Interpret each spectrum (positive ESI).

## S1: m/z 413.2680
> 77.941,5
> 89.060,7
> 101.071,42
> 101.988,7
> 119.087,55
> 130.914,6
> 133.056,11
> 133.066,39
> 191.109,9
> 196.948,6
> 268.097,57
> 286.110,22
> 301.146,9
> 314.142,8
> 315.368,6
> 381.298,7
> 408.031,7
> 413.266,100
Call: Tentative composition C24H38NaO4+. This scan alone may not settle the call. Much of the strong signal is not assigned to this ion. Retention 309 s.

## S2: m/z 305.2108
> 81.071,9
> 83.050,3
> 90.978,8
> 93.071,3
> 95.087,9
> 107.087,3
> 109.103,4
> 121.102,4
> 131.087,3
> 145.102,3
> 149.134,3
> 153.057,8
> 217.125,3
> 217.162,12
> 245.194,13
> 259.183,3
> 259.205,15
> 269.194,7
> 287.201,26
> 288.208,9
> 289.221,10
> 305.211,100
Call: Composition C19H29O3+; not identified further. Retention 309 s.

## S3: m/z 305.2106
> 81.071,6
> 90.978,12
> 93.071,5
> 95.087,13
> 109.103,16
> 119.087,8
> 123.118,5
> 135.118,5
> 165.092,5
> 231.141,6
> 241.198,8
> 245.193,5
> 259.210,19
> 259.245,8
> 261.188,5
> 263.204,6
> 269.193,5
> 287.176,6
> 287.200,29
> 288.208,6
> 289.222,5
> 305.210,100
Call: C19H29O3+; most likely C19H28O3 as [M+H]+. No structure assigned. Retention 303 s.

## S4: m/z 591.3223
> 91.056,9
> 105.072,10
> 117.071,4 C9H9+
> 191.088,2
> 233.133,19 C18H17+
> 234.139,3
> 278.161,6
> 278.190,100 C20H24N+
> 279.194,21
Call: Tentative composition C38H43N2O4+. This scan alone may not settle the call. (p = 0.69). Retention 304 s.

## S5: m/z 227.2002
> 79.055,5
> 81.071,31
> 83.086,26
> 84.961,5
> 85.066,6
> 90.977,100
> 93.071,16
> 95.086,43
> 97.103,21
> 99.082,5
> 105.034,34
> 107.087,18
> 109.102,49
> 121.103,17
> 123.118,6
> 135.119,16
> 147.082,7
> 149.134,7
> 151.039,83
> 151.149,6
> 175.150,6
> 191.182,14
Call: Composition C14H27O2+; not identified further. This scan alone may not settle the call. Retention 305 s.

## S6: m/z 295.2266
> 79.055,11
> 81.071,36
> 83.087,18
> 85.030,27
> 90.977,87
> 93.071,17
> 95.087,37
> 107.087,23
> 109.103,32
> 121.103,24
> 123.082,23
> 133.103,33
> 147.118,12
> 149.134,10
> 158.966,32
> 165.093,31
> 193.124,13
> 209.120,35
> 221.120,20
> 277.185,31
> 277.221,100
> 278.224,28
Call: Composition C18H31O3+; not identified further. Retention 304 s.

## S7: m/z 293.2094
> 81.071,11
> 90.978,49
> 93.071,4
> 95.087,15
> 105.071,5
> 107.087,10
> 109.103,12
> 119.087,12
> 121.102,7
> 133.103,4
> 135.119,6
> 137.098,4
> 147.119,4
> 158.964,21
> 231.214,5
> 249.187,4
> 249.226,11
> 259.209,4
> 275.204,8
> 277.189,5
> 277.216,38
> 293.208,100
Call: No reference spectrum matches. No formula scored well. Retention 313 s.

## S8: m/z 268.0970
> 81.071,2
> 83.087,1
> 85.102,1
> 95.087,3
> 97.103,1
> 99.045,1 C5H7O2+
> 105.071,1
> 107.087,1
> 109.103,1
> 121.103,2
> 123.118,1
> 125.061,1 C7H9O2+
> 133.103,1
> 135.118,1
> 149.134,1
> 184.113,5 C13H14N+ (loss of C3O3)
> 195.125,1
> 212.107,13 C14H14NO+ (loss of C2O2)
> 213.114,2
> 228.236,1
> 251.204,3
> 268.097,100 C16H14NO3+ (precursor)
Call: Tentative composition C16H14NO3+. This scan alone may not settle the call. (p = 0.83). Retention 307 s.
Ranked candidates for C16H15NO4 [M+H-H2O]+: Coumarin 343, O=C(O)c1cc2cc3c4c(c2oc1=O)CCCN4CCC3: 0.30 | none of these: 0.70

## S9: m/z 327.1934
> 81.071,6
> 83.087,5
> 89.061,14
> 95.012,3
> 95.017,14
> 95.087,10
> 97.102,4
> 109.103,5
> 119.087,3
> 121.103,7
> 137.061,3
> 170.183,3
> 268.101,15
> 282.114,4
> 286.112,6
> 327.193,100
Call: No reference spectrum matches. No formula scored well. Small ions: 137.061 C8H9O2+, 97.102 C7H13+. Retention 306 s.

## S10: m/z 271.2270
> 81.070,62 C6H9+
> 83.086,51 C6H11+
> 85.066,12
> 90.055,21
> 93.070,10 C7H9+
> 95.086,100 C7H11+
> 96.090,10
> 97.102,46 C7H13+
> 107.086,12 C8H11+
> 109.101,69 C8H13+
> 111.118,25
> 121.101,20 C9H13+
> 123.117,32 C9H15+
> 135.117,32 C10H15+
> 137.133,21 C10H17+
> 147.119,12
> 161.133,12
> 207.211,17 C15H27+ (loss of CH2O2 + H2O)
> 217.195,23 C16H25+ (loss of 3 H2O)
> 225.222,10 C15H29O+ (loss of CH2O2)
> 235.206,21 C16H27O+ (loss of 2 H2O)
> 271.227,62 C16H31O3+ (precursor)
Call: C16H31O3+; most likely C16H30O3 as [M+H]+. No structure assigned. (p = 0.89). Retention 314 s.

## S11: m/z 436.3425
> 106.947,8
> 117.872,11
> 124.088,51
> 149.024,100 C8H5O3+
> 150.028,12
> 167.036,17
Call: Composition C26H46NO4+; not identified further. Class: Benzene and substituted derivatives. This scan alone may not settle the call. (p = 0.94). Retention 306 s.
Ranked candidates for C26H42O4 [M+NH4]+: Dinonyl phthalate, CCCCCCCCCOC(=O)c1ccccc1C(=O)OCCCCCCCCC: 0.23 | 2-octadecoxycarbonylbenzoic acid, CCCCCCCCCCCCCCCCCCOC(=O)c1ccccc1C(=O)O: 0.06 | Octyl decyl phthalate, CCCCCCCCCCOC(=O)c1ccccc1C(=O)OCCCCCCCC: 0.05 | bis(2-ethylheptyl) benzene-1,2-dicarboxylate, CCCCCC(CC)COC(=O)c1ccccc1C(=O)OCC(CC)CCCCC: 0.04 | 2-octadecan-5-yloxycarbonylbenzoic acid, CCCCCCCCCCCCCC(CCCC)OC(=O)c1ccccc1C(=O)O: 0.03 | none of these: 0.59

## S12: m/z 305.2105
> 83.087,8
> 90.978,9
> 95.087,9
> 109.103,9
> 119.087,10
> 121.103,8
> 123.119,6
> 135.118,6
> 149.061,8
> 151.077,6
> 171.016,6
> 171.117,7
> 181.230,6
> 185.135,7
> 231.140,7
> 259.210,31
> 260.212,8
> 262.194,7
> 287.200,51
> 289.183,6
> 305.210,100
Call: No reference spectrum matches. No formula scored well. Losses from the precursor: H2O to 287.200. Small ions: 171.117 C13H15+. Retention 298 s.

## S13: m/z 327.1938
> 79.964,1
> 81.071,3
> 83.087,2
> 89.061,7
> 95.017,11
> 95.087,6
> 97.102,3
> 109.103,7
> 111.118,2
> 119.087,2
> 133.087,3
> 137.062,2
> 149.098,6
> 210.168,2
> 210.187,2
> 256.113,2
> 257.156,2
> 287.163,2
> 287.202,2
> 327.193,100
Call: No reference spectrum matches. No formula scored well. Small ions: 119.087 C9H11+, 97.102 C7H13+, 83.087 C6H11+, 81.071 C6H9+. Retention 312 s.

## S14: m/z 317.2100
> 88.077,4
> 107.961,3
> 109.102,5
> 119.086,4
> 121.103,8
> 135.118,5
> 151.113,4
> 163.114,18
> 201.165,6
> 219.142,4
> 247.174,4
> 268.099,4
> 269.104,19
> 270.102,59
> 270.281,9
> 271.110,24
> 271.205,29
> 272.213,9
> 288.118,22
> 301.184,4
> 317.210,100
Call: Composition C20H29O3+; not identified further. This scan alone may not settle the call. Retention 300 s.

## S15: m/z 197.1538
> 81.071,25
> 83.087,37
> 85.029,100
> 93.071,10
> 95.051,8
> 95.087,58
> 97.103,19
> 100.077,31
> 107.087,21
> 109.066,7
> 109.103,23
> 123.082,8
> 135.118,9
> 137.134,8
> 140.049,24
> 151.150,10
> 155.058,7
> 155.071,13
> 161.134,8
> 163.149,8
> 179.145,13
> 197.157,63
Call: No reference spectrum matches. No formula scored well. Losses from the precursor: H2O to 179.145. Small ions: 163.149 C12H19+, 85.029 C4H5O2+. Retention 299 s.

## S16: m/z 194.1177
> 81.071,3
> 83.087,1
> 89.061,7
> 93.071,1
> 95.087,2
> 107.051,4
> 107.087,2
> 109.103,2
> 113.958,1
> 113.965,3
> 121.103,3
> 125.097,2
> 131.975,2
> 135.044,50 C8H7O2+ (loss of C3H9N)
> 135.119,2
> 136.049,4
> 177.166,3
> 194.118,100 C11H16NO2+ (precursor)
Call: Composition C11H16NO2+; not identified further. This scan alone may not settle the call. (p = 0.97). Retention 313 s.

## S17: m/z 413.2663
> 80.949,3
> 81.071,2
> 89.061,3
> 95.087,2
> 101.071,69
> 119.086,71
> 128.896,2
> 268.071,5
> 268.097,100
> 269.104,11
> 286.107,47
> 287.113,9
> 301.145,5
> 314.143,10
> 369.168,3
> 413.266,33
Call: Composition C24H38NaO4+; not identified further. This scan alone may not settle the call. Much of the strong signal is not assigned to this ion. Retention 297 s.

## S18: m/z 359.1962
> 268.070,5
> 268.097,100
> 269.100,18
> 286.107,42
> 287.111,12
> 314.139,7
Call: Tentative composition C20H27N2O4+. Much of the strong signal is not assigned to this ion. Retention 299 s.

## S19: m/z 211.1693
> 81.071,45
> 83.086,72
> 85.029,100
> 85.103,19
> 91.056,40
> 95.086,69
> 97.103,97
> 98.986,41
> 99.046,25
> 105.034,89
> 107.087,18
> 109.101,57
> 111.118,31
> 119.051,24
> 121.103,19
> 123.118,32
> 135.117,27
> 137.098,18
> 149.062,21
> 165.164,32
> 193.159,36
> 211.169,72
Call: C13H23O2+; most likely C13H22O2 as [M+H]+. No structure assigned. Retention 315 s.

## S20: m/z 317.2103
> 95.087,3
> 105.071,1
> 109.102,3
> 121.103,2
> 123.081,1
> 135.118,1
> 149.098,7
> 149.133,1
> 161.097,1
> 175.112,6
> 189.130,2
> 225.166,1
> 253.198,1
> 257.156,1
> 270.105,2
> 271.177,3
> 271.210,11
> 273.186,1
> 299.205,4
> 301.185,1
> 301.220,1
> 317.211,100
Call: Composition C20H29O3+; not identified further. This scan alone may not settle the call. Retention 311 s.

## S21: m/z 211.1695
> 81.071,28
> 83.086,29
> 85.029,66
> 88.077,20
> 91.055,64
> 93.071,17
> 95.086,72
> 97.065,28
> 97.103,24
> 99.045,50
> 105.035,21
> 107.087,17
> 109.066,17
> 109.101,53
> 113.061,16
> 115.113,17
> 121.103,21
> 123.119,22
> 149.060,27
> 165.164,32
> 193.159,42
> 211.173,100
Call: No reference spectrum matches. No formula scored well. Losses from the precursor: H2O to 193.159, CH2O2 to 165.164. Small ions: 165.164 C12H21+, 109.101 C8H13+, 99.045 C5H7O2+, 97.065 C6H9O+, 95.086 C7H11+, 85.029 C4H5O2+, 83.086 C6H11+, 81.071 C6H9+. Retention 307 s.

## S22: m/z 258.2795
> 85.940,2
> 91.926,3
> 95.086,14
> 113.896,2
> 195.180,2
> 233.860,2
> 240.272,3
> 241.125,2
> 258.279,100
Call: Tentative composition C16H36NO+. This scan alone may not settle the call. Retention 299 s.

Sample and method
Listed for the study as a whole: Homo sapiens, environmental samples
Mass spectrometer: Orbitrap (Q-Exactive)
Study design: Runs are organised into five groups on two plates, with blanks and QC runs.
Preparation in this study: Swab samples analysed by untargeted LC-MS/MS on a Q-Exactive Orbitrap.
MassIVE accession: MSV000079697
